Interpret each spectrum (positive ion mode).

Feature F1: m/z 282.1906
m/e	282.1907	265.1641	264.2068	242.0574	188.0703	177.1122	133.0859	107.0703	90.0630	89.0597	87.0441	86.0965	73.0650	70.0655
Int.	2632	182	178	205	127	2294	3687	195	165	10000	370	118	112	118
ion	C12H28NO6+ (precursor)	-	-	-	-	C8H17O4+	-	-	-	C4H9O2+	-	-	-	-
ID: [M+NH4]+ of C12H24O6, probably 18-Crown-6, C1COCCOCCOCCOCCOCCO1. Likely class: Organooxygen compounds. RT 2.1 min.
Structure candidates for C12H24O6 [M+NH4]+, most likely first: 18-Crown-6, C1COCCOCCOCCOCCOCCO1: 0.79; none of these: 0.21

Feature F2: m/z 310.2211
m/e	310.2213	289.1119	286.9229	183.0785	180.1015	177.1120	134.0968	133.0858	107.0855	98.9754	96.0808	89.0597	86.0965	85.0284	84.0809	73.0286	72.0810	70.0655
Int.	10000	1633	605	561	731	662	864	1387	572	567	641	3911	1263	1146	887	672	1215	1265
ion	C14H32NO6+ (precursor)	-	-	-	-	C8H17O4+	C9H12N+	-	C8H11+	-	C6H10N+	C4H9O2+	C5H12N+	C4H5O2+	C5H10N+	C3H5O2+	C4H10N+	C4H8N+
ID: Best ion formula, uncertain: C14H32NO6+. A better scan would help confirm this. RT 2.1 min.

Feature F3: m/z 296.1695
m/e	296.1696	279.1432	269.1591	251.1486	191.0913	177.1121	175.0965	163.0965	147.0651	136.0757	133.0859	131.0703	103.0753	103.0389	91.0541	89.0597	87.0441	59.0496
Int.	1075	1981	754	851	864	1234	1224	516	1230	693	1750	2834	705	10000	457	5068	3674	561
ion	C12H26NO7+ (precursor)	C12H23O7+	C11H25O7+	C11H23O6+	C8H15O5+	C8H17O4+	C8H15O4+	C7H15O4+	C6H11O4+	-	-	C6H11O3+	C5H11O2+	C4H7O3+	C7H7+	C4H9O2+	C4H7O2+	C3H7O+
ID: Tentatively 1,4,7,10,13,16-hexaoxacyclooctadecan-2-one, O=C1COCCOCCOCCOCCOCCO1 (C12H22O7, [M+NH4]+). RT 2.2 min.
Structure candidates for C12H22O7 [M+NH4]+, most likely first: 1,4,7,10,13,16-hexaoxacyclooctadecan-2-one, O=C1COCCOCCOCCOCCOCCO1: 0.65; none of these: 0.35

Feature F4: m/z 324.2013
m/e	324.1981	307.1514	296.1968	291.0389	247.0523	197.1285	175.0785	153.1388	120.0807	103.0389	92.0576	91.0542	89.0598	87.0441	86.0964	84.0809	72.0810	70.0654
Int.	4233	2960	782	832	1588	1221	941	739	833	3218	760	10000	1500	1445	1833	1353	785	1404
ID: Low-mass fragments fit 153.1388 C9H17N2+, 120.0807 C8H10N+, 103.0389 C4H7O3+, 91.0542 C7H7+, 89.0598 C4H9O2+, 87.0441 C4H7O2+, 86.0964 C5H12N+, 84.0809 C5H10N+, 72.0810 C4H10N+, 70.0654 C4H8N+. Formula candidates: C14H30NO7+ (57% of fragment height). RT 2.2 min.

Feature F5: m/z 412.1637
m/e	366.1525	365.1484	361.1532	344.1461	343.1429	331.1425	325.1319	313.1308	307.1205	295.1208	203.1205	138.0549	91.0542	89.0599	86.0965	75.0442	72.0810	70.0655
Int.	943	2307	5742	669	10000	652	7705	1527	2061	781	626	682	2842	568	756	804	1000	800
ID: Formula candidates: C16H30NO9S+ (93% of fragment height). If C16H30NO9S+: assigned ions: 343.1429 C13H27O8S+, 331.1425 C12H27O8S+, 325.1319 C13H25O7S+, 313.1308 C12H25O7S+, 307.1205 C13H23O6S+, 295.1208 C12H23O6S+, 91.0542 C7H7+, 89.0599 C4H9O2+, 75.0442 C3H7O2+. RT 2.2 min.

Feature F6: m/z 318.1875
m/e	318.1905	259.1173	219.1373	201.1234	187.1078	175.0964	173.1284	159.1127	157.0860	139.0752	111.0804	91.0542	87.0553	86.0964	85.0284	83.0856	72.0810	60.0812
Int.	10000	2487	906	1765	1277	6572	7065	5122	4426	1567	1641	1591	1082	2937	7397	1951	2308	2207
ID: Low-mass fragments fit 111.0804 C7H11O+, 91.0542 C7H7+, 87.0553 C3H7N2O+, 86.0964 C5H12N+, 85.0284 C4H5O2+, 83.0856 C6H11+, 72.0810 C4H10N+, 60.0812 C3H10N+. RT 2.2 min.

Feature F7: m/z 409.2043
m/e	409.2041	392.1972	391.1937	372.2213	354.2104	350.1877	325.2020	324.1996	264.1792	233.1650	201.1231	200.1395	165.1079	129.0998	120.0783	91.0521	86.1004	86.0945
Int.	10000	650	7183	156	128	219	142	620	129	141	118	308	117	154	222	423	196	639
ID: Neutral losses: H2O to 391.1937. Formula candidates: C20H27F2N4O3+ (58% of fragment height). RT 2.2 min.

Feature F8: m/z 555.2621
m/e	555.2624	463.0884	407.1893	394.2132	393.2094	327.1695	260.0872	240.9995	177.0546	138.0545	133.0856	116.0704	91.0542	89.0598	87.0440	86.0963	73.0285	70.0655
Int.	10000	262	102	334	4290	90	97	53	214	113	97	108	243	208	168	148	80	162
ion	C22H44NaO14+ (precursor)	-	-	-	C16H34NaO9+	-	-	-	C10H9O3+	-	-	-	C7H7+	C4H9O2+	-	-	-	-
ID: Ion C22H44NaO14+, likely [M+Na]+ of C22H44O14; structure open. RT 2.2 min.
Structure candidates for C22H44O14 [M+Na]+, most likely first: OCCOCCOCCOCCOCCOCCOCCOCCOC1OC(CO)C(O)C(O)C1O (in silico): 0.18; none of these: 0.82

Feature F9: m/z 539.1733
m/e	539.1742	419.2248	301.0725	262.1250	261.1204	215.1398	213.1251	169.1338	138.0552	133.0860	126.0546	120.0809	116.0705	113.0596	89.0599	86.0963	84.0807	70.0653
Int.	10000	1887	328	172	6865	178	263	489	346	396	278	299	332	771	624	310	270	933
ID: Low-mass fragments fit 169.1338 C9H17N2O+, 138.0552 C7H8NO2+, 89.0599 C4H9O2+, 70.0653 C4H8N+. RT 2.3 min.

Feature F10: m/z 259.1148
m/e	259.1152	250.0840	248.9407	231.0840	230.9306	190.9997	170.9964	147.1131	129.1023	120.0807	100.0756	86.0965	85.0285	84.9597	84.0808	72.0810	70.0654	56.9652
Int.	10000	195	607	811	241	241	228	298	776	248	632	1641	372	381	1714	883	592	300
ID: Neutral losses: C2H4 to 231.0840. Low-mass fragments fit 129.1023 C6H13N2O+, 120.0807 C8H10N+, 100.0756 C5H10NO+, 86.0965 C5H12N+, 84.0808 C5H10N+, 72.0810 C4H10N+. Formula candidates: C8H15N6O4+ (69% of fragment height). RT 2.3 min.

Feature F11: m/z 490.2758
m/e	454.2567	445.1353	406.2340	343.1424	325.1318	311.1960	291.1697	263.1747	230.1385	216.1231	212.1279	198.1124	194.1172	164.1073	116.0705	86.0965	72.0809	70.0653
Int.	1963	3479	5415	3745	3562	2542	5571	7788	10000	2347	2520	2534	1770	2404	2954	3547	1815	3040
ion	C22H36N3O7+	-	C21H32N3O5+	C19H21NO5+•	-	C16H27N2O4+	-	C15H23N2O2+	C11H20NO4+	C10H18NO4+	C11H18NO3+	C10H16NO3+	C11H16NO2+	C10H14NO+	C5H10NO2+	C5H12N+	C4H10N+	C4H8N+
ID: Ion C22H40N3O9+, likely [M+H]+ of C22H39N3O9; structure open. Likely class: Carboxylic acids and derivatives. RT 2.3 min.

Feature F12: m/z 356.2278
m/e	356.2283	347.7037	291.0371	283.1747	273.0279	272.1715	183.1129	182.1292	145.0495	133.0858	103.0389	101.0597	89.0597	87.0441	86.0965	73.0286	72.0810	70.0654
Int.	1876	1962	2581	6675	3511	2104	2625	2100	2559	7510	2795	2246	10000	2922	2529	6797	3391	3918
ion	C15H34NO8+ (precursor)	-	-	C12H27O7+	-	-	-	-	C6H9O4+	-	C4H7O3+	C5H9O2+	C4H9O2+	C4H7O2+	C5H12N+	C3H5O2+	C4H10N+	C4H8N+
ID: Best ion formula, uncertain: C15H34NO8+. This ion alone may not settle the call. RT 2.3 min.

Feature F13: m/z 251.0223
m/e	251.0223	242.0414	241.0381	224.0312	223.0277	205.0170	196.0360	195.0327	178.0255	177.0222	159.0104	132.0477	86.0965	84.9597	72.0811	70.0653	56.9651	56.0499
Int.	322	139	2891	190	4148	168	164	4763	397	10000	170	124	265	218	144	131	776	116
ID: Probably not a sample metabolite as such: calcium adduct ion, CaC10H11O5+. RT 2.3 min.

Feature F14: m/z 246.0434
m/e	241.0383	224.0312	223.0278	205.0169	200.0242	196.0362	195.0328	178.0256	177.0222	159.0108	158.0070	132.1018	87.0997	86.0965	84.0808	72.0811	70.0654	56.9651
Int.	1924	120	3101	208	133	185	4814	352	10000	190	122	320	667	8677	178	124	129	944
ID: Probably not a sample metabolite as such: calcium adduct ion, CaC11H12NO3+. RT 2.3 min.

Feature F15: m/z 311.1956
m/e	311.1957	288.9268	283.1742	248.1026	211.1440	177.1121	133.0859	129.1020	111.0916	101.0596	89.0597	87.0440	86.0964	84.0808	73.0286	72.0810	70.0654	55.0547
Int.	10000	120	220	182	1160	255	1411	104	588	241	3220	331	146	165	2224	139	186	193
ion	C16H27N2O4+ (precursor)	-	-	-	C11H19N2O2+	-	-	-	C6H11N2+	C5H9O2+	-	C4H7O2+	C5H12N+	C5H10N+	C3H5O2+	C4H10N+	C4H8N+	C4H7+
ID: Best ion formula, uncertain: C16H27N2O4+. This ion alone may not settle the call. RT 2.3 min.

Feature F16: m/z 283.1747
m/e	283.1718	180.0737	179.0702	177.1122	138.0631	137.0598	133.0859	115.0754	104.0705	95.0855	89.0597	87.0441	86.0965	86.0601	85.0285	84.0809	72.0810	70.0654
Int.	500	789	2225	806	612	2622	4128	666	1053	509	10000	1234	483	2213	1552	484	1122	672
ion	C12H27O7+ (precursor)	-	-	C8H17O4+	-	C8H9O2+	-	C6H11O2+	-	C7H11+	C4H9O2+	C4H7O2+	-	-	C4H5O2+	-	-	-
ID: Tentatively Hexaethylene glycol, OCCOCCOCCOCCOCCOCCO (C12H26O7, [M+H]+). RT 2.3 min.
Structure candidates for C12H26O7 [M+H]+, most likely first: Hexaethylene glycol, OCCOCCOCCOCCOCCOCCO: 0.58; none of these: 0.42

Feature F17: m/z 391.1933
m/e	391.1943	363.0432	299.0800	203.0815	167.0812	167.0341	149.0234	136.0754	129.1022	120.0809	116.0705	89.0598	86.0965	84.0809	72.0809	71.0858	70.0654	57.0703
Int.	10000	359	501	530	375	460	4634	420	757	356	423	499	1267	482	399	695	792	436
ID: Low-mass fragments fit 129.1022 C6H13N2O+, 120.0809 C8H10N+, 116.0705 C5H10NO2+, 89.0598 C4H9O2+, 86.0965 C5H12N+, 84.0809 C5H10N+, 72.0809 C4H10N+, 71.0858 C5H11+, 70.0654 C4H8N+, 57.0703 C4H9+. RT 2.3 min.

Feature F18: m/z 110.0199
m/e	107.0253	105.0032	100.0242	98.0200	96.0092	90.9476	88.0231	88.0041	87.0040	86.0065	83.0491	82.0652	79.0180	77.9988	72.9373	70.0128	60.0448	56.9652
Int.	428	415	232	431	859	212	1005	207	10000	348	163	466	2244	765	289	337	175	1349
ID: Probably not a sample metabolite as such: magnesium adduct ion, MgC2H4N3O+. A better scan would help confirm this. RT 2.3 min.

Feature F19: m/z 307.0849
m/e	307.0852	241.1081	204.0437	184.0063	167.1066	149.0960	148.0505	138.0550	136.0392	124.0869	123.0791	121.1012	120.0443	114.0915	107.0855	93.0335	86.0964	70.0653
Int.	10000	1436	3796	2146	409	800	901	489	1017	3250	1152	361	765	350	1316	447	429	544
ion	C13H15N4O3S+ (precursor)	C13H13N4O+	C6H10N3O3S+	C7H6NO3S+ (*S(=O)(=O)c1ccc(NC=O)cc1)	-	C10H13O+	C7H6N3O+	C7H8NO2+	C7H6NO2+	C6H10N3+ (*Nc1nc(C)cc(C)n1)	C6H9N3+•	C9H13+	C7H6NO+ (*c1ccc(NC=O)cc1)	-	C8H11+	C6H5O+	-	C4H8N+
ID: [M+H]+ of C13H14N4O3S, probably Cc1cc(C)nc(NS(=O)(=O)c2ccc(NC=O)cc2)n1. Likely class: Benzene and substituted derivatives. RT 2.4 min.
Structure candidates for C13H14N4O3S [M+H]+, most likely first: Cc1cc(C)nc(NS(=O)(=O)c2ccc(NC=O)cc2)n1: 0.70; none of these: 0.30

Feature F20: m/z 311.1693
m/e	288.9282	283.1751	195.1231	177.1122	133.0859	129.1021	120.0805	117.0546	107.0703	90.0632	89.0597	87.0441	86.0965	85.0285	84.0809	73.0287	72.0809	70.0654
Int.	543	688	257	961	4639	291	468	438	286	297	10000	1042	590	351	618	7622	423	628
ion	-	C12H27O7+	-	C8H17O4+	-	-	-	C5H9O3+	-	-	C4H9O2+	C4H7O2+	-	-	-	C3H5O2+	-	-
ID: Tentatively O=COCCOCCOCCOCCOCCOCCO (C13H26O8, [M+H]+). RT 2.4 min.
Structure candidates for C13H26O8 [M+H]+, most likely first: O=COCCOCCOCCOCCOCCOCCO: 0.54; O=C(O)CCOCCOCCOCCOCCOCCO: 0.05; none of these: 0.41

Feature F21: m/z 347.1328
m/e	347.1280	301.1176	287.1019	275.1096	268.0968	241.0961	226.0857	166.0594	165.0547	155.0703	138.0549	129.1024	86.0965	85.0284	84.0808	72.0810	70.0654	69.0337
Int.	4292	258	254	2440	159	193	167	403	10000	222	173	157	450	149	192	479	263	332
ion	C13H24NaO9+ (precursor)	-	-	C10H20NaO7+	-	-	-	-	C9H9O3+	-	-	-	-	-	-	-	-	-
ID: Best ion formula, uncertain: C13H24NaO9+. A better scan would help confirm this. RT 2.4 min.

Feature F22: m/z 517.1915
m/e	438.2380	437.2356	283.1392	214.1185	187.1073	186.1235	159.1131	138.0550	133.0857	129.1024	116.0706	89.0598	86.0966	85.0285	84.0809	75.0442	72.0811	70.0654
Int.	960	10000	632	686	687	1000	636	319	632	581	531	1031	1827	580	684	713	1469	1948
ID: Neutral losses: SO3 to 437.2356. Low-mass fragments fit 159.1131 C7H15N2O2+, 129.1024 C6H13N2O+, 116.0706 C5H10NO2+, 89.0598 C4H9O2+, 86.0966 C5H12N+, 85.0285 C4H5O2+, 84.0809 C5H10N+, 75.0442 C3H7O2+, 72.0811 C4H10N+, 70.0654 C4H8N+. RT 2.4 min.

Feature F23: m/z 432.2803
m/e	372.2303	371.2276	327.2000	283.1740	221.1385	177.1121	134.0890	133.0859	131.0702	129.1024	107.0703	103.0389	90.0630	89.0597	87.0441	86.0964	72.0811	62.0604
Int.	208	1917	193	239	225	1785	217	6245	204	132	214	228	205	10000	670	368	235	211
ion	-	C16H35O9+ (*OCCOCCOCCOCCOCCOCCOCCOCCO)	-	-	-	C8H17O4+ (*CCOCCOCCOCCO)	-	-	-	-	-	-	-	C4H9O2+ (*CCOCCO)	C4H7O2+	-	-	-
ID: [M+NH4]+ of C18H38O10, probably Nonaethylene glycol, OCCOCCOCCOCCOCCOCCOCCOCCOCCO. Likely class: Organooxygen compounds. RT 2.4 min.
Structure candidates for C18H38O10 [M+NH4]+, most likely first: Nonaethylene glycol, OCCOCCOCCOCCOCCOCCOCCOCCOCCO: 0.86; none of these: 0.14

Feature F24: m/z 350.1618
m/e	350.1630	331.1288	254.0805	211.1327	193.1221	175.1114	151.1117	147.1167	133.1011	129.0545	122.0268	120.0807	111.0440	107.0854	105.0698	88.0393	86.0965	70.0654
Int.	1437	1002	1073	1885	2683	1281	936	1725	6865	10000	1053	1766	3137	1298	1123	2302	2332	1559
ion	C15H28NO6S+ (precursor)	-	-	C12H19O3+	C12H17O2+	C12H15O+	C10H15O+	C11H15+	-	C6H9O3+	C3H8NO2S+	C8H10N+	C6H7O2+	C8H11+	C8H9+	C3H6NO2+	C5H12N+	C4H8N+
ID: Best ion formula, uncertain: C15H28NO6S+. This ion alone may not settle the call. RT 2.4 min.

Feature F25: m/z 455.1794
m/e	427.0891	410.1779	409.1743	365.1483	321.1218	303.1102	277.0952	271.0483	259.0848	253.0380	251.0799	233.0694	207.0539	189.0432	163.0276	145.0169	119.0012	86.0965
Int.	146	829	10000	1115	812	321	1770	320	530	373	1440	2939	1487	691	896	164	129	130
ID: Reads as metal adduct ion. RT 2.4 min.

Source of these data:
Organism or sample type: Homo sapiens
Instrument: Q Exactive
Study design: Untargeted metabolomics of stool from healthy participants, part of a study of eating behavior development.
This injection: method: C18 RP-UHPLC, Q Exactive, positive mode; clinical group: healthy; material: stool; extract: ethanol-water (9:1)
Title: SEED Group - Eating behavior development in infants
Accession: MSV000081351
